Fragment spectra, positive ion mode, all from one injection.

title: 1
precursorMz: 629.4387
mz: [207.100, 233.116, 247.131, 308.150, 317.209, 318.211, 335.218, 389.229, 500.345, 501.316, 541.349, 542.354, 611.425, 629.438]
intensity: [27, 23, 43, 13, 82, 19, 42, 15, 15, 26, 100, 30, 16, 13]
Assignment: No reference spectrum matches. Candidate ion formulas, none certain: C33H61N2O9+ 0.09. Retention 8.1 min.

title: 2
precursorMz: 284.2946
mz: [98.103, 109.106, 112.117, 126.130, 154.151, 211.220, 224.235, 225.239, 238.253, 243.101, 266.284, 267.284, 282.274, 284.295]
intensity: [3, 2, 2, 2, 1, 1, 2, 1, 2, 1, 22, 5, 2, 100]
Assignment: Composition C18H38NO+; not identified further. This scan alone may not settle the call. Retention 8.4 min.

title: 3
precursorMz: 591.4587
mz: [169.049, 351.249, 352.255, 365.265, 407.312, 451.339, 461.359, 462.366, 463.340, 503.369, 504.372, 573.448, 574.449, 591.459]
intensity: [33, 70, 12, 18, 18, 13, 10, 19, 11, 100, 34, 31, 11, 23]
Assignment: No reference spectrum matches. Candidate ion formulas, none certain: C31H63N2O8+ 0.18. Retention 8.9 min.

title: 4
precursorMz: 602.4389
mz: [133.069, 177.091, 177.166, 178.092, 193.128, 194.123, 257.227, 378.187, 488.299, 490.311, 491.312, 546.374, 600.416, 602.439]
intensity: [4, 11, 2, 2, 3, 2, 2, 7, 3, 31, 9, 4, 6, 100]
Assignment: Ion formula probably C34H61NNaO6+. Retention 8.8 min.

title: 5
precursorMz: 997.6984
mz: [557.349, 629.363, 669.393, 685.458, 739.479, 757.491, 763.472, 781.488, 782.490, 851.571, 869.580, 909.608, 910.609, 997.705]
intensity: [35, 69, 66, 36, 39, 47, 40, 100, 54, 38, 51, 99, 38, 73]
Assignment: Ion formula probably C61H99NaO7P+. Another ion of the same compound would help confirm this. (p = 0.71). Retention 9.2 min.
Peak formulas, by exact mass: 685.458 C39H67NaO6P+; 739.479 C44H68O7P+; 851.571 C53H81NaO5P+; 997.705 C61H99NaO7P+ precursor

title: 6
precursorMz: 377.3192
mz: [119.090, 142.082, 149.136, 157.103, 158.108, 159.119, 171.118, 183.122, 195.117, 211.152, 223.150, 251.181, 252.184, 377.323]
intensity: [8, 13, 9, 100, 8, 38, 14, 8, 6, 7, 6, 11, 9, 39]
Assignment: Composition C28H41+; not identified further. This scan alone may not settle the call. Much of the strong signal is not assigned to this ion. Retention 8.1 min.

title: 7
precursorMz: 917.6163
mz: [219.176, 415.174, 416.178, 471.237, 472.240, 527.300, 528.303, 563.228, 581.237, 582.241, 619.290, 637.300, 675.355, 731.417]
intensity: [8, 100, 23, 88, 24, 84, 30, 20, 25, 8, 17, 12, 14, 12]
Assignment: Ion formula probably C56H85O10+. This scan alone may not settle the call. (p = 0.80). Retention 8.7 min.
Peak formulas, by exact mass: 219.176 C15H23O+; 527.300 C31H43O7+; 563.228 C32H35O9+; 619.290 C36H43O9+; 637.300 C36H45O10+; 675.355 C40H51O9+; 731.417 C44H59O9+

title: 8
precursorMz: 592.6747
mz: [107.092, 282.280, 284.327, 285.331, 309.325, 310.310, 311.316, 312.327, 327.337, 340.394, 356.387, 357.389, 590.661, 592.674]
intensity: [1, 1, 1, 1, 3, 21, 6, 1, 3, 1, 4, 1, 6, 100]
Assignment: Ion formula probably C41H86N+. Retention 9.4 min.

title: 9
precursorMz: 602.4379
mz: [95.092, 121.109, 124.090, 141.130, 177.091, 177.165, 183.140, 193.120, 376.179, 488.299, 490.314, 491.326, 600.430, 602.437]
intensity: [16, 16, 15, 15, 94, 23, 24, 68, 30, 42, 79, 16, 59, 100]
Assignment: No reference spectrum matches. No formula scored well. Retention 8.8 min.

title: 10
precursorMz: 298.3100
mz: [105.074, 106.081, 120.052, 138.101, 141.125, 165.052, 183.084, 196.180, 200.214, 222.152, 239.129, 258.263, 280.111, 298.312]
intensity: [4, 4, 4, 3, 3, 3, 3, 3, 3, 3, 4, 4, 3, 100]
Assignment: Ion formula probably C19H40NO+. Retention 8.3 min.

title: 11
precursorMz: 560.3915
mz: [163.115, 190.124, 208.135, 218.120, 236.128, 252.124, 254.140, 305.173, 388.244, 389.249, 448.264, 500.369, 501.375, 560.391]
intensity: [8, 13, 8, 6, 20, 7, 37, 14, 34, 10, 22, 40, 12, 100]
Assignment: Composition C31H55NNaO6+; not identified further. This scan alone may not settle the call. Retention 8.3 min.

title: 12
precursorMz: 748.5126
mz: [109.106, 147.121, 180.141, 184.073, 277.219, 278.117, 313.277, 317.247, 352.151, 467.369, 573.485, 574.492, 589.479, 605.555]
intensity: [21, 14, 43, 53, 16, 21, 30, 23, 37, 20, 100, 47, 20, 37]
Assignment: Ion formula probably C39H75NO10P+. (p = 0.55). Retention 8.2 min.
Peak formulas, by exact mass: 184.073 C5H15NO4P+; 277.219 C18H29O2+; 278.117 C11H21NO5P+; 313.277 C19H37O3+; 317.247 C21H33O2+; 352.151 C14H27NO7P+; 467.369 C28H52O3P+; 589.479 C37H66O3P+

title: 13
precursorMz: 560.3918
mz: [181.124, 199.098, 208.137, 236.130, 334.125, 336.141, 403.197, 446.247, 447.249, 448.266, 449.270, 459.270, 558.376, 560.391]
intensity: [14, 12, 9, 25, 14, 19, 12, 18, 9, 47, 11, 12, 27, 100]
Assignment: Ion formula probably C31H55NNaO6+. This scan alone may not settle the call. Retention 8.3 min.

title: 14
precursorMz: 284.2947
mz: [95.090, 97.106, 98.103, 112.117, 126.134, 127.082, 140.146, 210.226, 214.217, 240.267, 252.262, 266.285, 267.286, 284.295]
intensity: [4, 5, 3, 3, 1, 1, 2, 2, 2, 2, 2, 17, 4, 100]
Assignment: Composition C18H38NO+; not identified further. This scan alone may not settle the call. Retention 8.5 min.

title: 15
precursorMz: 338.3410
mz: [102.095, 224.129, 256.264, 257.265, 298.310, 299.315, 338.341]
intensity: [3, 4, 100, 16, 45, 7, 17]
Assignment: [M+H]+ of C22H43NO; a weak lead is N-cyclohexylhexadecanamide, CCCCCCCCCCCCCCCC(=O)NC1CCCCC1 or something close to it. This scan alone may not settle the call. (p = 0.67). Retention 8.3 min.
Structure candidates for C22H43NO [M+H]+, most likely first: N-cyclohexylhexadecanamide, CCCCCCCCCCCCCCCC(=O)NC1CCCCC1, p=0.67; other, p=0.33
Peak formulas, by exact mass: 256.264 C16H34NO+ loss of C6H10; 298.310 C19H40NO+ loss of C3H4; 338.341 C22H44NO+ precursor

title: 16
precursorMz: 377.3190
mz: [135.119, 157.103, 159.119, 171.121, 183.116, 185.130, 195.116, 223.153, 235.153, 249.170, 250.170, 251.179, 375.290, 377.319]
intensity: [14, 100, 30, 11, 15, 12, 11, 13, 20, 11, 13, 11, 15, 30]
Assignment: Ion formula probably C28H41+. This scan alone may not settle the call. Retention 8.1 min.

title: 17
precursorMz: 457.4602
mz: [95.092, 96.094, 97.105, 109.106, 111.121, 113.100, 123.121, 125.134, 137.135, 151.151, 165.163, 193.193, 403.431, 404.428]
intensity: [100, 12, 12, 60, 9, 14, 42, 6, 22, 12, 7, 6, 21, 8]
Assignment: C29H61O3+; most likely C29H60O3 as [M+H]+. No structure assigned. Much of the strong signal is not assigned to this ion. Retention 8.9 min.

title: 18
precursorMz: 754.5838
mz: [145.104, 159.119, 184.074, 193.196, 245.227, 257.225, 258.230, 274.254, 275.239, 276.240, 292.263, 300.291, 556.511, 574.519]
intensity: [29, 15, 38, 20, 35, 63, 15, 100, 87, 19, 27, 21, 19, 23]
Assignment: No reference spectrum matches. No formula scored well. Retention 8.5 min.

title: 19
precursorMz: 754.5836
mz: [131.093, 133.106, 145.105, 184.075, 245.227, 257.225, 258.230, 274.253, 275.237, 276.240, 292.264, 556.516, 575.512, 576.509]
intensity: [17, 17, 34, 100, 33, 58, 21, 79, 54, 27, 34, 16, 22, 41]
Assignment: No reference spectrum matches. No formula scored well. Retention 8.5 min.

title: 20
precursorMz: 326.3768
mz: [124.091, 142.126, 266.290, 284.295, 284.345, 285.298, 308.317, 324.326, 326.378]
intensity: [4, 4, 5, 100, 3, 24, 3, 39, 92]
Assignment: Ion formula probably C22H48N+. This scan alone may not settle the call. Much of the strong signal is not assigned to this ion. Retention 8.5 min.

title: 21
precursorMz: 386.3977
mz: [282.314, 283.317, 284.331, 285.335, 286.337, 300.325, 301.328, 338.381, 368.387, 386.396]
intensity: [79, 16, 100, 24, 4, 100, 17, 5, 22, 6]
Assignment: Ion formula probably C24H52NO2+. Another ion of the same compound would help confirm this. Retention 9.4 min.

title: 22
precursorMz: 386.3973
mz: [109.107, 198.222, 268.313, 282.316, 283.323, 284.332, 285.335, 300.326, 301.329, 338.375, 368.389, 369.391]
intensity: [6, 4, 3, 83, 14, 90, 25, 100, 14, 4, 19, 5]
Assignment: C24H52NO2+; most likely C24H51NO2 as [M+H]+. No structure assigned. (p = 0.72). Retention 9.4 min.
Peak formulas, by exact mass: 282.316 C19H40N+; 284.332 C19H42N+; 300.326 C19H42NO+ loss of C5H10O; 368.389 C24H50NO+ loss of H2O

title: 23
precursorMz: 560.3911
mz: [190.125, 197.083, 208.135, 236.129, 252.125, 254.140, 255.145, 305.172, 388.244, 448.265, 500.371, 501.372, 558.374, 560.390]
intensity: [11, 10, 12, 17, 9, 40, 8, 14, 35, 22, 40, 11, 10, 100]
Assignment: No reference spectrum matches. No formula scored well. Precursor loses C2H4O2 to 500.371. Retention 8.3 min.

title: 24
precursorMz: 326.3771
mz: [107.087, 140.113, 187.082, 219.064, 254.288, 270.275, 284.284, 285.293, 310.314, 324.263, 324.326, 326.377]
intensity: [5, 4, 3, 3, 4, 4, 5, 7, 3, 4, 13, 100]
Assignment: Ion formula probably C22H48N+. Retention 8.6 min.

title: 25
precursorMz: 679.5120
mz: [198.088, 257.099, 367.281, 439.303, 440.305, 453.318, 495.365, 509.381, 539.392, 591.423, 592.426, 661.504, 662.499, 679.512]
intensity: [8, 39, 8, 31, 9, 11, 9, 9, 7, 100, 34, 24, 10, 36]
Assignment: Ion formula probably C40H71O8+. Another ion of the same compound would help confirm this. Retention 8.8 min.

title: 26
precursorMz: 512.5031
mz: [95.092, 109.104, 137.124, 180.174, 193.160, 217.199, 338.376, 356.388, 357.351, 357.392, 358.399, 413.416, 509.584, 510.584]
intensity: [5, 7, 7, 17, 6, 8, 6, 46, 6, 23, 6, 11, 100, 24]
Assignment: Ion formula probably C32H66NO3+. Much of the strong signal is not assigned to this ion. Retention 9.4 min.

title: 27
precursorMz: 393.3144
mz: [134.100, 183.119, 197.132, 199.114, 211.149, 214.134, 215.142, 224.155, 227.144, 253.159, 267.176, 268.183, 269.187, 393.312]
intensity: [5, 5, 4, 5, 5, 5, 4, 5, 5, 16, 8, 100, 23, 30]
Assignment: Ion formula probably C28H41O+. This scan alone may not settle the call. (p = 0.84). Retention 9.0 min.
Structure candidates, most likely first: Ergosterol peroxide, CC(C)C(C)C=CC(C)C1CCC2C1(C)CCC1C23C=CC2(CC(O)CCC12C)OO3 as [M+H-2H2O]+, p=0.19; Ergosta-4,6,8(14),22-tetraen-3-one, CC(C)C(C)C=CC(C)C1CCC2=C3C=CC4=CC(=O)CCC4(C)C3CCC21C as [M+H]+, p=0.13; C=C1C(=CC=C2CCCC3(C)C2CCC3C(C)C=CC=CC=O)CC(C)CC1C as [M+H]+, p=0.08; CC(C)C(C)C=CC(C)C1CCC2C3C=CC4=CC(=O)CCC4(C)C3=CCC12C as [M+H]+, p=0.04; other, p=0.56
Peak formulas, by exact mass: 183.119 C14H15+; 199.114 C14H15O+; 211.149 C16H19+; 227.144 C16H19O+; 253.159 C18H21O+; 267.176 C19H23O+; 268.183 C19H24O+•

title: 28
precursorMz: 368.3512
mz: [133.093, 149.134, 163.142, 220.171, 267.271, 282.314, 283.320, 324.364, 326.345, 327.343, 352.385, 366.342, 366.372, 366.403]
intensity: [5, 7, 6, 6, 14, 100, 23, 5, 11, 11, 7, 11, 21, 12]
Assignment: Composition C23H46NO2+; not identified further. This scan alone may not settle the call. Retention 9.1 min.

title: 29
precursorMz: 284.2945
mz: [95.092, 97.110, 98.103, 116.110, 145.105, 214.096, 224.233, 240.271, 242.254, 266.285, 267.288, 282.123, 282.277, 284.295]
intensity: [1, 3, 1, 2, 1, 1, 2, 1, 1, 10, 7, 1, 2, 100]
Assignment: Composition C18H38NO+; not identified further. Retention 8.5 min.

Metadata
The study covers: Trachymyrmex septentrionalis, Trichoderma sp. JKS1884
Instrument: maXis
Sample metadata: extract: dichloromethane:methanol 2:1; material: fungus garden; treatment: Trichoderma sp. JKS1884; time: day 4
Project: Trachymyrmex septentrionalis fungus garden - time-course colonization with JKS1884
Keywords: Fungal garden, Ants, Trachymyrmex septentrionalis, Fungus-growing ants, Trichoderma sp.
